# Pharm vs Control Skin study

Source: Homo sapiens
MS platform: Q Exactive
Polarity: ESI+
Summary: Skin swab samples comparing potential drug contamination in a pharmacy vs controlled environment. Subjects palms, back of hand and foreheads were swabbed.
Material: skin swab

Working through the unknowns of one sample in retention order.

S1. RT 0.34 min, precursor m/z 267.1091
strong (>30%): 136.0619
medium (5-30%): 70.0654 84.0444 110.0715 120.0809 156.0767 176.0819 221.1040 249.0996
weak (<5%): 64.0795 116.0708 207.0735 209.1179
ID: Ion formula C11H15N4O4+; adduct and structure open.
Peak formulas, by exact mass: 70.0654: C4H8N+; 84.0444: C4H6NO+; 110.0715: C5H8N3+; 116.0708: C5H10NO2+; 120.0809: C8H10N+; 156.0767: C6H10N3O2+; 176.0819: C9H10N3O+ loss of C2H5NO3; 221.1040: C10H13N4O2+ loss of CH2O2; 249.0996: C11H13N4O3+ loss of H2O

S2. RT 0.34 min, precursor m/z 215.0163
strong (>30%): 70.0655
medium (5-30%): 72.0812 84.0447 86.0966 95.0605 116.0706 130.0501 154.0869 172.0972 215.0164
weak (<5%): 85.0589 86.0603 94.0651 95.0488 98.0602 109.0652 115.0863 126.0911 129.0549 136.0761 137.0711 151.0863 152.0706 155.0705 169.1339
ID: Formula: undetermined. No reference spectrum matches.

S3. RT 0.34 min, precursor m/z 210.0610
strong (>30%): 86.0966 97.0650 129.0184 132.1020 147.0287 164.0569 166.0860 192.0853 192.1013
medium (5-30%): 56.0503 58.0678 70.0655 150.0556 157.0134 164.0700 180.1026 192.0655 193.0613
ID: Ion formula C6H12NO7+; adduct and structure open. A better scan would help confirm this.

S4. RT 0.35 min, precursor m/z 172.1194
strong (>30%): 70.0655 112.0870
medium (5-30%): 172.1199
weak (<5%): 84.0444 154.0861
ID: Ion C6H14N5O+, likely [M+H]+ of C6H13N5O; structure open.
Peak formulas, by exact mass: 70.0655: C4H8N+; 112.0870: C5H10N3+ loss of CH4N2O; 172.1199: C6H14N5O+ precursor

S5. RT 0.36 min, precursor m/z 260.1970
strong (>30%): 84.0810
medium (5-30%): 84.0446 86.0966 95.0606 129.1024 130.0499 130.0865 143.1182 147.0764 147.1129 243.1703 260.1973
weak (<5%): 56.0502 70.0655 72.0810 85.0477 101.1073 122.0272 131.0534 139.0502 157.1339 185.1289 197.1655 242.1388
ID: [M+H]+ of C12H25N3O3; a weak lead is H-Lys-Leu-OH, CC(C)CC(NC(=O)C(N)CCCCN)C(=O)O or something close to it.
Peak formulas, by exact mass: 72.0810: C4H10N+; 84.0446: C4H6NO+; 84.0810: C5H10N+; 86.0966: C5H12N+; 95.0606: C5H7N2+; 129.1024: C6H13N2O+; 130.0499: C5H8NO3+; 130.0865: C6H12NO2+; 139.0502: C6H7N2O2+; 143.1182: C7H15N2O+; 147.0764: C5H11N2O3+; 147.1129: C6H15N2O2+; 157.1339: C8H17N2O+; 197.1655: C11H21N2O+ loss of CH5NO2; 243.1703: C12H23N2O3+ loss of NH3; 260.1973: C12H26N3O3+ precursor
Structure candidates for C12H25N3O3 [M+H]+, most likely first: 0.54 H-Lys-Leu-OH, CC(C)CC(NC(=O)C(N)CCCCN)C(=O)O; 0.04 Lysyl-Isoleucine, CCC(C)C(NC(=O)C(N)CCCCN)C(=O)O; 0.42 not listed

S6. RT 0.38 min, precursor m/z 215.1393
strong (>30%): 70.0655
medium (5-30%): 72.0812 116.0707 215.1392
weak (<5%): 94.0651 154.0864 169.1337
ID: Ion C10H19N2O3+, likely [M+H]+ of C10H18N2O3; structure open.
Peak formulas, by exact mass: 70.0655: C4H8N+; 72.0812: C4H10N+; 116.0707: C5H10NO2+ loss of C5H9NO; 215.1392: C10H19N2O3+ precursor
Structure candidates for C10H18N2O3 [M+H]+, most likely first: 0.11 H-Pro-Val-OH, CC(C)C(NC(=O)C1CCCN1)C(=O)O; 0.89 not listed

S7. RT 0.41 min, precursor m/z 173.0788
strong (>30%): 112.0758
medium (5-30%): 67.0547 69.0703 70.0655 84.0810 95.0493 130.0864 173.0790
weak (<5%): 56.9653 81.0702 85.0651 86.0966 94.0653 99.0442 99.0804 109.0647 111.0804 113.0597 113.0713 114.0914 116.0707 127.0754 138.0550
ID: By mass alone: 70.0655 C4H8N+. Formula: undetermined. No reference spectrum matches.

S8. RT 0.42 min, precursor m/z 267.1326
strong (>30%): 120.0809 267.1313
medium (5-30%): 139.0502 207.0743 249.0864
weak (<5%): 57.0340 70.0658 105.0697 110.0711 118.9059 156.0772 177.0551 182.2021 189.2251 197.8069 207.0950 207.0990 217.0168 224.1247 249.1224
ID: By mass alone: 139.0502 C6H7N2O2+, 120.0809 C8H10N+. Possible markers: 120.0809 (phenylalanine immonium). Formula: undetermined. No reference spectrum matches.

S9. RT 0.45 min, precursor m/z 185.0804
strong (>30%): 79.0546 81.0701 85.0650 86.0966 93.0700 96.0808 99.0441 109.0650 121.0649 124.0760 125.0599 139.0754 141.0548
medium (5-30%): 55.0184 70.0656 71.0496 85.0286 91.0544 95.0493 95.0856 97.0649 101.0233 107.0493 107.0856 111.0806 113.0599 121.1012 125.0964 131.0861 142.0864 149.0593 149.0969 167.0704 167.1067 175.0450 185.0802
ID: Losses from the precursor: 2 H2O to 149.0593, CH2O2 to 139.0754, C2H4O2 to 125.0599, CH2O2 + H2O to 121.0649. By mass alone: 141.0548 C7H9O3+, 131.0861 C10H11+, 125.0964 C8H13O+, 125.0599 C7H9O2+, 124.0760 C7H10NO+, 121.0649 C8H9O+, 113.0599 C6H9O2+, 111.0806 C7H11O+, 109.0650 C7H9O+, 107.0856 C8H11+, 107.0493 C7H7O+, 101.0233 C4H5O3+, 99.0441 C5H7O2+, 97.0649 C6H9O+, 95.0856 C7H11+, 95.0493 C6H7O+, 93.0700 C7H9+, 91.0544 C7H7+, 85.0650 C5H9O+, 85.0286 C4H5O2+, 81.0701 C6H9+, 79.0546 C6H7+, 71.0496 C4H7O+. Formula: undetermined. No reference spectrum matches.

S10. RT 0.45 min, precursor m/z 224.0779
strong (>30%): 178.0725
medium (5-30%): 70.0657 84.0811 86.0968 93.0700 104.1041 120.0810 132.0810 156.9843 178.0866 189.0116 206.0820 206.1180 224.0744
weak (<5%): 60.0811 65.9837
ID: Tentative composition C8H10N5O3+. The call may need more than this one scan.
Peak formulas, by exact mass: 70.0657: C4H8N+; 84.0811: C5H10N+; 178.0725: C7H8N5O+ loss of CH2O2
Structure candidates for C8H9N5O3 [M+H]+, most likely first: 0.33 2-[(6-oxo-1,7-dihydropurin-2-yl)amino]propanoic acid, CC(Nc1nc2nc[nH]c2c(=O)[nH]1)C(=O)O; 0.67 not listed

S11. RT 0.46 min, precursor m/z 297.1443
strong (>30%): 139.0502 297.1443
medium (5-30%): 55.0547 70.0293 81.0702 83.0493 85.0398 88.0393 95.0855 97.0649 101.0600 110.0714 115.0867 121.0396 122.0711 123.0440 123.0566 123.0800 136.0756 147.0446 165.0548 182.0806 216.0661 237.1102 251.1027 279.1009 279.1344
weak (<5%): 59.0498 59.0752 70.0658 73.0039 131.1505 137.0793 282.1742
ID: Tentative composition C14H21N2O5+. A better scan would help confirm this.
Peak formulas, by exact mass: 55.0547: C4H7+; 59.0498: C3H7O+; 70.0293: C3H4NO+; 70.0658: C4H8N+; 81.0702: C6H9+; 83.0493: C5H7O+; 85.0398: C3H5N2O+; 88.0393: C3H6NO2+; 95.0855: C7H11+; 97.0649: C6H9O+; 101.0600: C5H9O2+; 115.0867: C5H11N2O+; 121.0396: C6H5N2O+; 123.0800: C8H11O+; 136.0756: C8H10NO+; 139.0502: C6H7N2O2+; 147.0446: C9H7O2+; 165.0548: C9H9O3+; 182.0806: C9H12NO3+; 216.0661: C12H10NO3+ loss of C2H11NO2; 251.1027: C12H15N2O4+ loss of C2H6O; 279.1344: C14H19N2O4+ loss of H2O; 297.1443: C14H21N2O5+ precursor

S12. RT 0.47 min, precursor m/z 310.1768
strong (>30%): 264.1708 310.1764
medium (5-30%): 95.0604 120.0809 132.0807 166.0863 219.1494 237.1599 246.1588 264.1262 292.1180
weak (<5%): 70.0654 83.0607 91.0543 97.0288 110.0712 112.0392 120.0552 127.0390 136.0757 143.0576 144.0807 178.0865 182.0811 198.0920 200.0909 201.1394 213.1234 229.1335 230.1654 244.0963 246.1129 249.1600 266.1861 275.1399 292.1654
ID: Ion C15H24N3O4+, likely [M+H]+ of C15H23N3O4; structure open.
Peak formulas, by exact mass: 83.0607: C4H7N2+; 91.0543: C7H7+; 95.0604: C5H7N2+; 97.0288: C5H5O2+; 110.0712: C5H8N3+; 112.0392: C5H6NO2+; 120.0809: C8H10N+; 127.0390: C6H7O3+; 132.0807: C9H10N+; 136.0757: C8H10NO+; 144.0807: C10H10N+; 166.0863: C9H12NO2+; 178.0865: C10H12NO2+; 182.0811: C9H12NO3+; 201.1394: C13H17N2+; 213.1234: C10H17N2O3+ loss of C5H7NO; 219.1494: C13H19N2O+ loss of C2H5NO3; 229.1335: C14H17N2O+ loss of CH7NO3; 237.1599: C13H21N2O2+ loss of C2H3NO2; 246.1129: C14H16NO3+ loss of CH8N2O; 264.1708: C14H22N3O2+ loss of CH2O2; 266.1861: C14H24N3O2+ loss of CO2; 275.1399: C15H19N2O3+ loss of H2O + NH3; 292.1654: C15H22N3O3+ loss of H2O; 310.1764: C15H24N3O4+ precursor

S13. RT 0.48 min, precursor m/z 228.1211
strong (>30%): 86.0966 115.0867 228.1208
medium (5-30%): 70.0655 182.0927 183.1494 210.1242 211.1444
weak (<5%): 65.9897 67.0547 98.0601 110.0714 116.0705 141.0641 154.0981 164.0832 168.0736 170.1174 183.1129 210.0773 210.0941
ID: Ion formula C9H19NNaO4+; adduct and structure open. This ion alone may not settle the call.

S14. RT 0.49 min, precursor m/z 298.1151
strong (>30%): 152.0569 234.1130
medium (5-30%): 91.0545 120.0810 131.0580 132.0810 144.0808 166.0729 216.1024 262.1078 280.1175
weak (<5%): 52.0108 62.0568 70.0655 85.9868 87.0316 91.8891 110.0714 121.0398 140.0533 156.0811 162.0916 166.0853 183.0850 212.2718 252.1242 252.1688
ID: Losses from the precursor: C5H8O4 to 166.0729, C6H10O4 to 152.0569. By mass alone: 166.0729 C6H8N5O+, 144.0808 C10H10N+, 132.0810 C9H10N+, 120.0810 C8H10N+, 91.0545 C7H7+. Possible markers: 120.0810 (phenylalanine immonium). Formula: undetermined. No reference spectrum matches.

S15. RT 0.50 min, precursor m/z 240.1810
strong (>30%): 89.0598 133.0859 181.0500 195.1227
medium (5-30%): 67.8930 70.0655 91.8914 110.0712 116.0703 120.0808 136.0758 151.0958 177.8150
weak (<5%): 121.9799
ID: [M+NH4]+ of C10H22O5; best candidate, uncertain: 3,6,9,12-Tetraoxatetradecan-1-ol, CCOCCOCCOCCOCCO.
Peak formulas, by exact mass: 89.0598: C4H9O2+; 151.0958: C6H15O4+ loss of C4H11NO; 195.1227: C8H19O5+ loss of C2H7N
Structure candidates for C10H22O5 [M+NH4]+, most likely first: 0.61 3,6,9,12-Tetraoxatetradecan-1-ol, CCOCCOCCOCCOCCO; 0.39 not listed

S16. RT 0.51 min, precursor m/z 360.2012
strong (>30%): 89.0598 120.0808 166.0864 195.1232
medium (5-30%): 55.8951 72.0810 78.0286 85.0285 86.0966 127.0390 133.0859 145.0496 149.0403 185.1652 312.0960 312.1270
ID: By mass alone: 166.0864 C9H12NO2+, 145.0496 C6H9O4+, 133.0859 C6H13O3+, 127.0390 C6H7O3+, 120.0808 C8H10N+, 89.0598 C4H9O2+, 86.0966 C5H12N+, 85.0285 C4H5O2+, 72.0810 C4H10N+. Possible markers: 133.0859 (polyethylene glycol unit), 120.0808 (phenylalanine immonium), 89.0598 (polyethylene glycol unit). Formula candidates: C17H30NO7+ (76% of fragment height). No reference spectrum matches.
